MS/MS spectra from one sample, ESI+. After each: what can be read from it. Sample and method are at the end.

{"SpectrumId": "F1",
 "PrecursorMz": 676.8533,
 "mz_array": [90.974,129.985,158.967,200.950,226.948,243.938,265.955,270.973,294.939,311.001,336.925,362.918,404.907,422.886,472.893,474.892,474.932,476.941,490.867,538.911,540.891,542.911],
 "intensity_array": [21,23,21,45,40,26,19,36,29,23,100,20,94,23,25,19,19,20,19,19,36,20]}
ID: Likely inorganic or metal-containing ion. (p = 0.65). Eluted at 744 s.

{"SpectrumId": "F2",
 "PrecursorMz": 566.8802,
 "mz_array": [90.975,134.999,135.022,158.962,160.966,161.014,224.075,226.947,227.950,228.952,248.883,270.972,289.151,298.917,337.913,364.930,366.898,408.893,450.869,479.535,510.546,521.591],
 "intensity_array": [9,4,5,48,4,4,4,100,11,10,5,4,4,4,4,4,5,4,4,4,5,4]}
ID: Likely inorganic or metal-containing ion. (p = 0.80). Eluted at 752 s.

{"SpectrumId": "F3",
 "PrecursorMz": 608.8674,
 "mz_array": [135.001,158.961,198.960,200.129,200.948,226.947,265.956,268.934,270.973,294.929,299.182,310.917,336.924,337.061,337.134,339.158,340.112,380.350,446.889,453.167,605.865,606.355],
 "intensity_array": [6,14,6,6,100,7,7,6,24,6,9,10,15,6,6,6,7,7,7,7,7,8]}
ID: Likely inorganic or metal-containing ion. (p = 0.65). Eluted at 690 s.

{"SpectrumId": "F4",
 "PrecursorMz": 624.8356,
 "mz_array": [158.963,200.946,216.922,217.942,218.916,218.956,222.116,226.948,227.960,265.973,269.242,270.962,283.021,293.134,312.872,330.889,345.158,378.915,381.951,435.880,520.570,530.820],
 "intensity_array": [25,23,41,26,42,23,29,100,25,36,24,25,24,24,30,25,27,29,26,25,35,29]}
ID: Likely inorganic or metal-containing ion. (p = 0.65). Eluted at 685 s.

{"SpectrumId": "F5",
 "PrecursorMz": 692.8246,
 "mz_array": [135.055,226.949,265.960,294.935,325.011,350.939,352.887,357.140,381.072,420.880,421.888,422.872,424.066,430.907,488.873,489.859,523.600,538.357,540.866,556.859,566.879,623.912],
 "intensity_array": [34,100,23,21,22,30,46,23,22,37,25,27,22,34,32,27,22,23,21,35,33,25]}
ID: Likely inorganic or metal-containing ion. (p = 0.65). Eluted at 751 s.

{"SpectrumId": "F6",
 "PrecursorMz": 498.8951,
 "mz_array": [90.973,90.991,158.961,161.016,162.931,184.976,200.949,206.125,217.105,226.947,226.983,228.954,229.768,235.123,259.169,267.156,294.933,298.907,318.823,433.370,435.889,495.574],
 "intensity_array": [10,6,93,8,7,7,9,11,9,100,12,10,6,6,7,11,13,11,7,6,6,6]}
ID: Likely inorganic or metal-containing ion. (p = 0.65). Eluted at 727 s.

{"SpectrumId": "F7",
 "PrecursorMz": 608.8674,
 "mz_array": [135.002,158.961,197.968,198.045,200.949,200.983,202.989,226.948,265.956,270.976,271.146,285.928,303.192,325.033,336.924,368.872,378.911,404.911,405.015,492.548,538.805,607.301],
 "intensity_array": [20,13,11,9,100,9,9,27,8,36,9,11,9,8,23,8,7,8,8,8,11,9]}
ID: Likely inorganic or metal-containing ion. (p = 0.65). Eluted at 721 s.

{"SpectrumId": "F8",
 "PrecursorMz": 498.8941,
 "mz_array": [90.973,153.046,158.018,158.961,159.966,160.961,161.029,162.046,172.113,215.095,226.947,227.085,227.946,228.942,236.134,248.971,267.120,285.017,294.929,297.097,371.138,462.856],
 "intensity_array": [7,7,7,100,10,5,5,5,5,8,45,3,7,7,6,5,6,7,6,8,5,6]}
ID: Likely inorganic or metal-containing ion. (p = 0.80). Eluted at 693 s.

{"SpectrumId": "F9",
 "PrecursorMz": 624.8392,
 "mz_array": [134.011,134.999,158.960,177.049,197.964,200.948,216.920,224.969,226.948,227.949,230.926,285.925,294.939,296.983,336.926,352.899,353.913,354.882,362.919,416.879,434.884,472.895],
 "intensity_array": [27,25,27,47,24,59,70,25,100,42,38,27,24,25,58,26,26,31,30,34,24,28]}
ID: Likely inorganic or metal-containing ion. (p = 0.65). Eluted at 736 s.

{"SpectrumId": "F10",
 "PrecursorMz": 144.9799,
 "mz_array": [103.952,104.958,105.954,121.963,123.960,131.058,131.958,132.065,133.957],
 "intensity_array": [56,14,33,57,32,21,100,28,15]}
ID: Likely inorganic or metal-containing ion. (p = 0.80). Eluted at 703 s.

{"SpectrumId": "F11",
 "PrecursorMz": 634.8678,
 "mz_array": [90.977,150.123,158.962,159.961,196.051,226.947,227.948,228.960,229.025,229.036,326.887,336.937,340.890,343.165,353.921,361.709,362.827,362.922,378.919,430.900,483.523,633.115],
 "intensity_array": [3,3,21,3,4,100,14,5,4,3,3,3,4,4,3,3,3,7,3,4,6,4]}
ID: Likely inorganic or metal-containing ion. (p = 0.65). Eluted at 758 s.

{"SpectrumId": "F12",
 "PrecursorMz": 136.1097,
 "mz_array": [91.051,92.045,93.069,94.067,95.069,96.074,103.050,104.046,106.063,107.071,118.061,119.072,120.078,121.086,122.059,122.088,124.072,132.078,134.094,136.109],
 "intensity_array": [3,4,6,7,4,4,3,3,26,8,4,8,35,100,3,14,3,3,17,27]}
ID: No confident match or formula. Eluted at 727 s.

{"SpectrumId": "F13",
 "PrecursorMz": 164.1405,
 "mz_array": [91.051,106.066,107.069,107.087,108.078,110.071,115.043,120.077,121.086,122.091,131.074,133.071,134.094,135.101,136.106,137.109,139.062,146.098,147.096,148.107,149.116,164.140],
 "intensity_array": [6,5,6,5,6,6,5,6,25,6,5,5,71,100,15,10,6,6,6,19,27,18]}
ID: Candidate ion formulas, none certain: C6H18N3O2+ (score 0.26, explains 54%). Eluted at 682 s.

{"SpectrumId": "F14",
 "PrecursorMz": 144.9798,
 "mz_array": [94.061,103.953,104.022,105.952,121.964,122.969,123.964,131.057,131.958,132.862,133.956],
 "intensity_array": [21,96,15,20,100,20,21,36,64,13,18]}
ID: Likely inorganic or metal-containing ion. (p = 0.80). Eluted at 735 s.

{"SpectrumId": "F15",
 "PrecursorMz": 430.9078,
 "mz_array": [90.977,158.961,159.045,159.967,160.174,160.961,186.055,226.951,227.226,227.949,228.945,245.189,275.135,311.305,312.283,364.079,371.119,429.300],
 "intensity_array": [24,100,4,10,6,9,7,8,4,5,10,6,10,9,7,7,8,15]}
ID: Likely inorganic or metal-containing ion. A better scan would help confirm this. (p = 0.78). Eluted at 689 s.

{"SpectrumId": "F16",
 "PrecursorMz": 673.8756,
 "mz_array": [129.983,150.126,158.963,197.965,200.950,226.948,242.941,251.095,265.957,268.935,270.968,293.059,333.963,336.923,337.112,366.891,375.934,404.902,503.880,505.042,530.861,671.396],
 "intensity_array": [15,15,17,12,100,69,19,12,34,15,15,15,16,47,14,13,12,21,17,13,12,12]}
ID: Likely inorganic or metal-containing ion. (p = 0.65). Eluted at 714 s.

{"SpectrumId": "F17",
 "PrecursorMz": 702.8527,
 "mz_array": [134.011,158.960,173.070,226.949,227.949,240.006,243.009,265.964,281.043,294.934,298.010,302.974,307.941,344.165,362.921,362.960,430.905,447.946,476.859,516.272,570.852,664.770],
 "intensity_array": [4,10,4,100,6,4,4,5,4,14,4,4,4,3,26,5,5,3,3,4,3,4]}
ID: Candidate ion formulas, none certain: C14H15BrCl2KN2O19+ (score 0.52, explains 89%). If right, neutral C14H15BrCl2N2O19, [M+K]+. Eluted at 717 s.

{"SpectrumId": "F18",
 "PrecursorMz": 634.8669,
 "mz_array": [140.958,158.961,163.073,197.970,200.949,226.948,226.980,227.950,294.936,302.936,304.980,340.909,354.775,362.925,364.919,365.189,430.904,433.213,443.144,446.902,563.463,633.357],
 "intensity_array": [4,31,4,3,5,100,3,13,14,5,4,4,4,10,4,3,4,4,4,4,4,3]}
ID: Likely inorganic or metal-containing ion. (p = 0.65). Eluted at 692 s.

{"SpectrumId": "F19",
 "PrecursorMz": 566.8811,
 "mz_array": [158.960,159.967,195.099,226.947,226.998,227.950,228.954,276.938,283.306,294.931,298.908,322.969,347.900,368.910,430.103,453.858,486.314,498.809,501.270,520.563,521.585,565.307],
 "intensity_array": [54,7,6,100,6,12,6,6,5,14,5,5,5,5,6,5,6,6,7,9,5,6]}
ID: Likely inorganic or metal-containing ion. (p = 0.65). Eluted at 684 s.

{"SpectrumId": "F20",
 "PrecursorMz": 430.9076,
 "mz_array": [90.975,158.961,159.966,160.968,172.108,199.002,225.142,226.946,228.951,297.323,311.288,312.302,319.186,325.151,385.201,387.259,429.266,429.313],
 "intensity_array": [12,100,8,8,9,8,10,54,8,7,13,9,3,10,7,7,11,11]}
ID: Likely inorganic or metal-containing ion. (p = 0.80). Eluted at 756 s.

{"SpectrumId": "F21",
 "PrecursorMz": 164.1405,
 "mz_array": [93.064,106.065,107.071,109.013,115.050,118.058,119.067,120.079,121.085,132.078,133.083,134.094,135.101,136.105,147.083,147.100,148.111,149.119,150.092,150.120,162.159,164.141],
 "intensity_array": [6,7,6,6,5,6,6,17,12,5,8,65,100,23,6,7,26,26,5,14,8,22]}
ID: Unknown. Eluted at 749 s.

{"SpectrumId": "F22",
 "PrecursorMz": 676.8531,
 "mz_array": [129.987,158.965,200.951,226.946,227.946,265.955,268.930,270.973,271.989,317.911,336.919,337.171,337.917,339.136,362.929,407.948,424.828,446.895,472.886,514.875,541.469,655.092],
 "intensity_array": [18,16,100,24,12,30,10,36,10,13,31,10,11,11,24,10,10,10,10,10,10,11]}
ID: Likely inorganic or metal-containing ion. (p = 0.65). Eluted at 710 s.

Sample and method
Mass spectrometer: maXis
Run type: blank
Dataset: CF sinusitis samples
Tags: cystic fibrosis, sinusitis, sputum
Accession: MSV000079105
